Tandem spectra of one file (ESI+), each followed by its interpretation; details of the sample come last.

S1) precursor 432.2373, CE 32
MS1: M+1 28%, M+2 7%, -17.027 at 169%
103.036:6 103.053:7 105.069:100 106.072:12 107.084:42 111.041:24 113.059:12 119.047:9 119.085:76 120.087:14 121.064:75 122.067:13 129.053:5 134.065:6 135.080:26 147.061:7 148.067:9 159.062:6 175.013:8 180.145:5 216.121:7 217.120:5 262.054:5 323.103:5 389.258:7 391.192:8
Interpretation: C24H34NO6+; most likely C24H30O6 as [M+NH4]+. No structure assigned. RT = 377 s.
Fragment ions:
- 103.053: C8H7+
- 105.069: C8H9+
- 113.059: C6H9O2+
- 119.085: C9H11+
- 121.064: C8H9O+
- 129.053: C6H9O3+
- 135.080: C9H11O+
- 217.120: C14H17O2+

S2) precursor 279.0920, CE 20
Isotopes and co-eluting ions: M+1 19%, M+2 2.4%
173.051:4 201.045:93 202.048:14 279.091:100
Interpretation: [M+H]+ of C18H15OP, probably Triphenylphosphine oxide, O=P(c1ccccc1)(c1ccccc1)c1ccccc1. Class: Benzene and substituted derivatives. RT = 376 s.
Possible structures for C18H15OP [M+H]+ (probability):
- Triphenylphosphine oxide, O=P(c1ccccc1)(c1ccccc1)c1ccccc1: 71%
- other: 29%
Fragment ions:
- 201.045: C12H10OP+ from *P(=O)(c1ccccc1)c1ccccc1
- 279.091: precursor

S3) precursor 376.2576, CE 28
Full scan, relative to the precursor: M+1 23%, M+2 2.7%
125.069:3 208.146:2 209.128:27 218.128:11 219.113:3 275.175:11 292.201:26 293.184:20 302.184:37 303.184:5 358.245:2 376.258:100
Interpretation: Tentatively CC(C)(C)C(=O)Nc1cc(NC(=O)C(C)(C)C)cc(NC(=O)C(C)(C)C)c1 (C21H33N3O3, [M+H]+). Class: Benzene and substituted derivatives. RT = 376 s.
Possible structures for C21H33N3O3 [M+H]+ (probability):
- CC(C)(C)C(=O)Nc1cc(NC(=O)C(C)(C)C)cc(NC(=O)C(C)(C)C)c1: 52%
- other: 48%
Fragment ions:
- 125.069: C6H9N2O+
- 218.128: C12H16N3O+ (loss of C9H18O2)
- 275.175: C16H23N2O2+ (loss of C5H11NO)
- 292.201: C16H26N3O2+ (loss of C5H8O)
- 293.184: C16H25N2O3+ (loss of C5H9N)
- 302.184: C17H24N3O2+ (loss of C4H10O)
- 358.245: C21H32N3O2+ (loss of H2O)
- 376.258: precursor

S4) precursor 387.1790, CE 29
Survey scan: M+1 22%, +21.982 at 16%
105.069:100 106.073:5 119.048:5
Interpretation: Tentatively Cc1ccc(C2OC3COC(c4ccc(C)cc4)OC3C(C(O)CO)O2)cc1 (C22H26O6, [M+H]+). RT = 370 s.
Possible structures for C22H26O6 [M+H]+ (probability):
- Cc1ccc(C2OC3COC(c4ccc(C)cc4)OC3C(C(O)CO)O2)cc1: 58%
- other: 42%
Fragment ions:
- 105.069: C8H9+
- 119.048: C8H7O+

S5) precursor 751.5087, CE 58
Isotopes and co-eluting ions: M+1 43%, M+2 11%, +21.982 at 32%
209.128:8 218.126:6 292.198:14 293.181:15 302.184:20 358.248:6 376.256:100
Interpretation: Tentative composition C42H67N6O6+. Class: Benzene and substituted derivatives. RT = 372 s.
Fragment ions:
- 209.128: C11H17N2O2+
- 293.181: C11H25N4O5+
- 302.184: C17H24N3O2+
- 358.248: C21H32N3O2+

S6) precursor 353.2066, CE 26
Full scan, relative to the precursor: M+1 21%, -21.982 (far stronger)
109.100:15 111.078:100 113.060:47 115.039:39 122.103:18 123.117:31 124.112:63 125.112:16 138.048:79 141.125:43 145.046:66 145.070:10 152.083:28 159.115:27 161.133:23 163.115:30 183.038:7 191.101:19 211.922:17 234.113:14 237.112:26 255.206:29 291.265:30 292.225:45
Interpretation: Composition C21H30NaO3+; not identified further. This ion alone may not settle the call. RT = 373 s

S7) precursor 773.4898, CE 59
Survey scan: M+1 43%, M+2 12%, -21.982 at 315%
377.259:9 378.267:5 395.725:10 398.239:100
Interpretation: Tentative composition C42H66N6NaO6+. This ion alone may not settle the call. RT = 373 s.
Fragment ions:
- 378.267: C16H36N5O5+

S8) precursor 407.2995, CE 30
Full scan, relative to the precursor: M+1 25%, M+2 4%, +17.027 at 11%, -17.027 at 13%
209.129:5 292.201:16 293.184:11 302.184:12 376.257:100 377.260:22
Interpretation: Mass differences fit CH5N to 376.257. Ranked ion formulas (unconfirmed): C22H39N4O3+ (61% of fragment height). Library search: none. RT = 373 s

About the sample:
Species: Homo sapiens
Acquired on: Agilent 6550 QTOF
Material: follicular fluid
Clinical group: unexplained infertility
Method: RPLC positive mode
Run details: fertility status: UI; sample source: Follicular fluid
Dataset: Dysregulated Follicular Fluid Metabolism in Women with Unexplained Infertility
